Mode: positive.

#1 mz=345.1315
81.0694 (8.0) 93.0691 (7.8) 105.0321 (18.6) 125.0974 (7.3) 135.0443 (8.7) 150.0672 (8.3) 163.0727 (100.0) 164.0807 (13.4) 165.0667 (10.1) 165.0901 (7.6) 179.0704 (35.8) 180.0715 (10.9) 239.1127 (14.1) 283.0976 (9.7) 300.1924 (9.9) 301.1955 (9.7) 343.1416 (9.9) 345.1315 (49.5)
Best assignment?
Composition C19H21O6+; not identified further. This scan alone may not settle the call. Much of the strong signal is not assigned to this ion. Elutes at 4.3 min.

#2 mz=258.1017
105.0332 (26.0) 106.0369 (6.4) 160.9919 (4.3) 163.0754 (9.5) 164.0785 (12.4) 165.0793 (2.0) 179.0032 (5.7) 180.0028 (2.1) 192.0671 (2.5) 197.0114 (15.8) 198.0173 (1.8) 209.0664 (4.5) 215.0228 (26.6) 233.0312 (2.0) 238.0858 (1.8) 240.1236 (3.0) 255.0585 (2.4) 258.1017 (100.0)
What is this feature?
Probably not a sample metabolite as such: calcium adduct ion, CaC10H20NO4+. Estimated probability 0.52. Elutes at 3.9 min.

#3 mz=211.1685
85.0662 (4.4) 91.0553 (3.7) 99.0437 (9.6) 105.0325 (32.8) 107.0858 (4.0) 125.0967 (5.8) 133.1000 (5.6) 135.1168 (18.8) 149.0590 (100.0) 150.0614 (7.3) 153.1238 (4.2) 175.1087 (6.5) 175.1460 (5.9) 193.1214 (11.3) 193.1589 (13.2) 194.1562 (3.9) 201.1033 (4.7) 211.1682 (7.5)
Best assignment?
Composition C13H23O2+; not identified further. This scan alone may not settle the call. Much of the strong signal is not assigned to this ion. Elutes at 3.8 min.

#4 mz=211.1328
81.0349 (10.1) 81.0692 (10.1)(C6H9+) 83.0508 (3.3) 84.0904 (5.1) 85.0668 (4.2) 105.0342 (58.9)(C7H5O+) 105.0662 (3.1) 107.0849 (4.5)(C8H11+) 121.0591 (3.6) 137.1279 (3.7) 149.0598 (100.0)(C9H9O2+ loss of C3H10O) 149.1042 (3.7) 150.0650 (6.7) 165.0904 (4.0)(C10H13O2+ loss of C2H6O) 175.1177 (5.5) 193.1194 (24.4) 202.1009 (4.3) 211.1325 (21.3)(C12H19O3+ (precursor))
What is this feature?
Composition C12H19O3+; not identified further. This scan alone may not settle the call. Estimated probability 0.96. Elutes at 4.3 min.

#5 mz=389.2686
145.0995 (7.5) 157.0999 (6.7) 159.1133 (7.7) 197.1291 (6.4) 235.1479 (7.7) 245.1510 (12.6) 253.1579 (7.6) 271.1677 (10.8)(C18H23O2+) 317.2255 (9.6)(C24H29+ loss of H8O4) 335.2358 (34.7)(C24H31O+ loss of 3 H2O) 336.2434 (10.8)(C24H32O+•) 351.2290 (7.5) 353.2474 (100.0)(C24H33O2+ loss of 2 H2O) 354.2521 (21.7) 369.2460 (10.6) 371.2582 (62.7)(C24H35O3+ loss of H2O) 372.2608 (12.5) 389.2682 (85.5)(C24H37O4+ (precursor))
Annotation?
Composition C24H37O4+; not identified further. Class: Steroids and steroid derivatives. This scan alone may not settle the call. Estimated probability 0.98. Elutes at 4.2 min.
Candidates, with the chance of each: 3,12-Diketocholanic acid, CC(CCC(=O)O)C1CCC2C3CCC4CC(=O)CCC4(C)C3CC(=O)C12C as [M+H]+ (22%); 7-Ketodeoxycholic acid, CC(CCC(=O)O)C1CCC2C3C(=O)CC4CC(O)CCC4(C)C3CC(O)C12C as [M+H-H2O]+ (8%); 9(11),(5beta)-Cholenic acid-3alpha-ol-12-one, CC(CCC(=O)O)C1CCC2C3CCC4CC(O)CCC4(C)C3=CC(=O)C12C as [M+H]+ (8%); other (62%)

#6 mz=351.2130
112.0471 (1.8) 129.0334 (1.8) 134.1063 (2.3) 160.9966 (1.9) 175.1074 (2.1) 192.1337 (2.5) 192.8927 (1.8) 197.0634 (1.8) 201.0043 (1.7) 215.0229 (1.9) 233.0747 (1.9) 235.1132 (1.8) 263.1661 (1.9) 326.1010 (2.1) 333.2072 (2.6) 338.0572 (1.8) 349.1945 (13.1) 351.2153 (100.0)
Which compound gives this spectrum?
Tentative composition C18H32NaO5+. This scan alone may not settle the call. Elutes at 3.6 min.

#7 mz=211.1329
81.0328 (12.4)(C5H5O+) 93.0689 (3.7) 105.0321 (27.5) 111.0454 (3.2) 122.1065 (3.2) 131.0853 (3.5) 139.0698 (3.7) 149.0308 (6.1) 149.0589 (100.0)(C9H9O2+ loss of C3H10O) 149.1040 (4.5) 150.0635 (5.5) 152.0309 (4.7) 163.0253 (3.3) 174.0198 (3.7) 175.1117 (7.8)(C12H15O+ loss of 2 H2O) 192.1012 (4.0) 193.1188 (22.7) 211.1316 (33.9)(C12H19O3+ (precursor))
What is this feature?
Likely formula C12H18O3 ([M+H]+, ion C12H19O3+). This scan alone may not settle the call. Estimated probability 0.79. Elutes at 4.3 min.

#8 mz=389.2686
145.1023 (13.6) 159.1177 (9.6) 171.1163 (10.4)(C13H15+) 185.1360 (12.8) 193.1209 (14.4) 215.1403 (14.2) 227.1416 (12.4)(C16H19O+) 245.1516 (14.0) 271.1643 (20.1) 317.2253 (15.0)(C24H29+ loss of H8O4) 335.2368 (37.0)(C24H31O+ loss of 3 H2O) 336.2393 (10.4) 353.2471 (100.0)(C24H33O2+ loss of 2 H2O) 354.2466 (24.5) 369.2470 (10.3) 371.2575 (52.8)(C24H35O3+ loss of H2O) 372.2656 (11.2)(C24H36O3+•) 389.2699 (69.6)(C24H37O4+ (precursor))
Which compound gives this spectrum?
Composition C24H37O4+; not identified further. This scan alone may not settle the call. Estimated probability 0.98. Elutes at 4.2 min.
Candidates, with the chance of each: 3,12-Diketocholanic acid, CC(CCC(=O)O)C1CCC2C3CCC4CC(=O)CCC4(C)C3CC(=O)C12C as [M+H]+ (22%); 7-Ketodeoxycholic acid, CC(CCC(=O)O)C1CCC2C3C(=O)CC4CC(O)CCC4(C)C3CC(O)C12C as [M+H-H2O]+ (8%); 9(11),(5beta)-Cholenic acid-3alpha-ol-12-one, CC(CCC(=O)O)C1CCC2C3CCC4CC(O)CCC4(C)C3=CC(=O)C12C as [M+H]+ (8%); other (62%)

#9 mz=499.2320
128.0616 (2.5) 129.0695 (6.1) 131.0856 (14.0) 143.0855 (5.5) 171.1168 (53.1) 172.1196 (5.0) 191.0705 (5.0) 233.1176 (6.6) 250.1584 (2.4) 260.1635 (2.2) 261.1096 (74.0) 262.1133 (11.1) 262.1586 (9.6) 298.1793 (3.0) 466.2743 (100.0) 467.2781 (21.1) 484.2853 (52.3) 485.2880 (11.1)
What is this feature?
Tentative composition C26H36NaO8+. Much of the strong signal is not assigned to this ion. Elutes at 4.0 min.

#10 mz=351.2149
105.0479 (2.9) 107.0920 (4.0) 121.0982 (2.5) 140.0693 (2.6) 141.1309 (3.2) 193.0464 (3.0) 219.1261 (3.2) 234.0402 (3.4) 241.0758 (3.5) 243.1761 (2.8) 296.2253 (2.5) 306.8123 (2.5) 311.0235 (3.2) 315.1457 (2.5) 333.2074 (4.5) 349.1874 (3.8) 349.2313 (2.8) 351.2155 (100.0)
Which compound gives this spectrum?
Tentative composition C20H31O5+. This scan alone may not settle the call. Elutes at 4.3 min.

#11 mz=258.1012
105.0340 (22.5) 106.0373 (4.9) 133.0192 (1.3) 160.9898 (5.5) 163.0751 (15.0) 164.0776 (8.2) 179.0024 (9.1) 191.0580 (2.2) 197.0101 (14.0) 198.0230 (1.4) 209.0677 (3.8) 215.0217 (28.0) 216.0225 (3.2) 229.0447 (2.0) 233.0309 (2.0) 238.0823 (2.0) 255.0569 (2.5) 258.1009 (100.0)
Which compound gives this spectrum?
Probably not a sample metabolite as such: calcium adduct ion, CaC10H20NO4+. Estimated probability 0.52. Elutes at 3.9 min.

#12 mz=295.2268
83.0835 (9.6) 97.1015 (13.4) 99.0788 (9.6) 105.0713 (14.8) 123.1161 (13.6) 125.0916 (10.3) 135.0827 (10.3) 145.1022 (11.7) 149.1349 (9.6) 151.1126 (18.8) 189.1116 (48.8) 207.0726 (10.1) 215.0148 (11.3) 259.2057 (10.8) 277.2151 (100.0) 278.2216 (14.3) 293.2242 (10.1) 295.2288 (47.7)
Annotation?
Composition C18H31O3+; not identified further. Elutes at 4.0 min.

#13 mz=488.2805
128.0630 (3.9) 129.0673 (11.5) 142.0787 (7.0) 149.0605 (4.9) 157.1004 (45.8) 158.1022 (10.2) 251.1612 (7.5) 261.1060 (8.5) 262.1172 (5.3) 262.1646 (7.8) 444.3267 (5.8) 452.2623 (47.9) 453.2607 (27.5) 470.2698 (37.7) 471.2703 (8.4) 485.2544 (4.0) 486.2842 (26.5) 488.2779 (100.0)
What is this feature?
Losses from the precursor: H2O to 470.2698. Fragments with one fitting formula: 157.1004 C12H13+. Formula: undetermined. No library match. Elutes at 3.8 min.

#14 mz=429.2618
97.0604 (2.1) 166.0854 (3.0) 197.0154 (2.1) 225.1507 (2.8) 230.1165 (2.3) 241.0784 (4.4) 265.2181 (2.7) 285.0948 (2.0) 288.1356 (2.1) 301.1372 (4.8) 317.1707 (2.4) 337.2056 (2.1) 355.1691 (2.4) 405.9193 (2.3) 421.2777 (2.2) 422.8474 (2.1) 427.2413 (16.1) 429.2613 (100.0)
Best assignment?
Composition C24H38NaO5+; not identified further. This scan alone may not settle the call. Elutes at 4.2 min.

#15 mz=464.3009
145.1015 (8.2)(C11H13+) 184.1225 (5.6) 197.1370 (9.6) 213.1632 (6.0)(C16H21+) 243.1402 (6.0) 295.2068 (6.6) 307.2427 (20.6)(C23H31+) 308.2448 (5.8) 325.2538 (6.3)(C23H33O+) 335.2390 (20.1) 353.2484 (31.3)(C24H33O2+) 354.2489 (12.5) 371.2538 (9.7) 410.2711 (8.1) 428.2794 (17.2)(C26H38NO4+ loss of 2 H2O) 446.2904 (49.0)(C26H40NO5+ loss of H2O) 447.3091 (9.1) 464.3022 (100.0)(C26H42NO6+ (precursor))
Annotation?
Likely formula C26H41NO6 ([M+H]+, ion C26H42NO6+). Class: Steroids and steroid derivatives. This scan alone may not settle the call. Estimated probability 0.88. Elutes at 3.8 min.
Candidates for C26H41NO6 [M+H]+, with the chance of each: CC(CCC(=O)NCC(=O)O)C1CCC2C3C(O)CC4CC(O)CCC4(C)C3CC(=O)C12C (in silico) (16%); other (84%)

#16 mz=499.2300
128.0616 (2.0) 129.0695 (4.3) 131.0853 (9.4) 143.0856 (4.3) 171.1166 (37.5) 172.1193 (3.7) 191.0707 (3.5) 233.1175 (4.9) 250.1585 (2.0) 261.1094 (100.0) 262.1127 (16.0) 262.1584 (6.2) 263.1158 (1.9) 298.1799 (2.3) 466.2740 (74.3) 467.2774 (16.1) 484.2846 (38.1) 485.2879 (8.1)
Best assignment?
Tentative composition C26H36NaO8+. Much of the strong signal is not assigned to this ion. Elutes at 4.0 min.

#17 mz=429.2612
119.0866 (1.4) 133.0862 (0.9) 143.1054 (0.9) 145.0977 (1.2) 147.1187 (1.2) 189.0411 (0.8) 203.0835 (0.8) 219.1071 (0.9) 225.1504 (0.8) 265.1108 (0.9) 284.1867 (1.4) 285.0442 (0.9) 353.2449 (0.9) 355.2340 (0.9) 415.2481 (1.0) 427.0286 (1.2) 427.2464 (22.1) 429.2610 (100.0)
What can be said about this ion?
Composition C24H38NaO5+; not identified further. Elutes at 4.2 min.

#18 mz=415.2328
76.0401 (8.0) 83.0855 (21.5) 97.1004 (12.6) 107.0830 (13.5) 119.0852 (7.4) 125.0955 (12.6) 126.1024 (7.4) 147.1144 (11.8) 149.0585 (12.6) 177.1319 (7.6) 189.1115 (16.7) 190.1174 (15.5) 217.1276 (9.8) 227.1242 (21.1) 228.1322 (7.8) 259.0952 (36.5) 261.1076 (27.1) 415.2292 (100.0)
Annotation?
Fragments with one fitting formula: 119.0852 C9H11+, 97.1004 C7H13+, 83.0855 C6H11+, 76.0401 C2H6NO2+. Formula: undetermined. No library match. Elutes at 4.1 min.

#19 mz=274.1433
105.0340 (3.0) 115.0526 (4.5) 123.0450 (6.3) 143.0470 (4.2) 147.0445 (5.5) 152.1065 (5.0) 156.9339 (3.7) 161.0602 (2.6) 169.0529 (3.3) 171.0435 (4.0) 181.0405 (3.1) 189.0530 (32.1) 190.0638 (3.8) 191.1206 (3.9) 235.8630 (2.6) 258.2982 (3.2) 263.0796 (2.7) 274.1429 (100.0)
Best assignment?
Likely formula C16H19NO3 ([M+H]+, ion C16H20NO3+). Elutes at 3.7 min.

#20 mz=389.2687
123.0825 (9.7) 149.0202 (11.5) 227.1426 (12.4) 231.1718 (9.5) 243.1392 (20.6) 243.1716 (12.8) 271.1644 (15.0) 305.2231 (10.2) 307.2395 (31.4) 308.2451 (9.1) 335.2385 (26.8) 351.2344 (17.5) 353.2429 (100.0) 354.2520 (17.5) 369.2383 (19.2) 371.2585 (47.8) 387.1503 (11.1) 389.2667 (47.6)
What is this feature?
Composition C24H37O4+; not identified further. Elutes at 4.2 min.

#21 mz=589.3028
299.1402 (5.9)(C17H19N2O3+) 318.1567 (5.2) 333.1828 (21.4) 334.1883 (7.1) 346.1908 (34.0)(C22H24N3O+) 347.1948 (11.9) 348.2071 (17.8)(C22H26N3O+) 349.2067 (5.4)(C14H29N4O6+) 392.1957 (9.5)(C23H26N3O3+) 405.2078 (7.2) 406.2165 (15.2)(C29H28NO+) 421.2370 (15.2) 422.2394 (5.9) 447.2141 (5.7) 464.2182 (65.8)(C26H30N3O5+) 465.2256 (55.2)(C28H33O6+) 466.2292 (21.8) 589.3011 (100.0)(C33H41N4O6+ (precursor))
Best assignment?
Likely formula C33H40N4O6 ([M+H]+, ion C33H41N4O6+). Class: Tetrapyrroles and derivatives. Estimated probability 0.85. Elutes at 3.9 min.
Candidates for C33H40N4O6 [M+H]+, with the chance of each: CC=C1C(=CC2=NC(=Cc3[nH]c(CC4NC(=O)C(CC)=C4C)c(C)c3CCC(=O)O)C(CCC(=O)O)=C2C)NC(=O)C1C (in silico) (13%); other (87%)

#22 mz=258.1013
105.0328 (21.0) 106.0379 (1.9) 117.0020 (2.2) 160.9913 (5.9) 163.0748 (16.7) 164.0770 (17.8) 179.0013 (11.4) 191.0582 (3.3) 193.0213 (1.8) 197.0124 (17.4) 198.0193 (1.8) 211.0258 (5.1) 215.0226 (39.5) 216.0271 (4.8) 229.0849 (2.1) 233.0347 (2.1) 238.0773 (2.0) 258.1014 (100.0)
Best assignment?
Probably not a sample metabolite as such: calcium adduct ion, CaC10H20NO4+. Estimated probability 0.52. Elutes at 3.9 min.

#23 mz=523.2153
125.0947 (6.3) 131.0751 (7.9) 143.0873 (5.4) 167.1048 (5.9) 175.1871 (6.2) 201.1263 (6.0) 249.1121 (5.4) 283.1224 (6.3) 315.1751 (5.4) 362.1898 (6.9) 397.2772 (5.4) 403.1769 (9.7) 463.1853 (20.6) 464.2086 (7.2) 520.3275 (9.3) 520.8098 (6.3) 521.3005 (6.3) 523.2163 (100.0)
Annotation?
Tentative composition C24H36NaO11+. This scan alone may not settle the call. Elutes at 4.3 min.

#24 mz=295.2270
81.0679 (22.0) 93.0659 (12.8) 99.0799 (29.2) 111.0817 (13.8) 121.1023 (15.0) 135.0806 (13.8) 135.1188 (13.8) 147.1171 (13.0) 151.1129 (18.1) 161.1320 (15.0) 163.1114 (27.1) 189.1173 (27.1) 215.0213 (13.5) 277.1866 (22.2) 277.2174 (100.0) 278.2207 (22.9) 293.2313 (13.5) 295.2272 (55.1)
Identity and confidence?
Composition C18H31O3+; not identified further. Elutes at 4.0 min.

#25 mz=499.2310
128.0615 (1.0) 129.0693 (2.5) 131.0853 (5.0)(C10H11+) 143.0855 (1.7) 171.1167 (20.1)(C13H15+) 172.1207 (1.6) 191.0705 (1.8) 233.1177 (2.6) 261.1095 (100.0)(C13H18NaO4+) 262.1125 (16.0) 262.1595 (3.8) 263.1150 (1.8) 298.1791 (1.3) 466.2742 (34.5) 467.2776 (7.7) 484.2850 (19.6) 485.2882 (4.2)
Best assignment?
Tentative composition C26H36NaO8+. Estimated probability 0.79. Elutes at 3.9 min.

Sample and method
Species: Homo sapiens
Acquired on: maXis
Preparation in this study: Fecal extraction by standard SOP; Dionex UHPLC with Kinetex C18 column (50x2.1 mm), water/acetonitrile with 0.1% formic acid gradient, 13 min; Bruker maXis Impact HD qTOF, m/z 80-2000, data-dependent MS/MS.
Material: feces
Title: Danone fermentation study
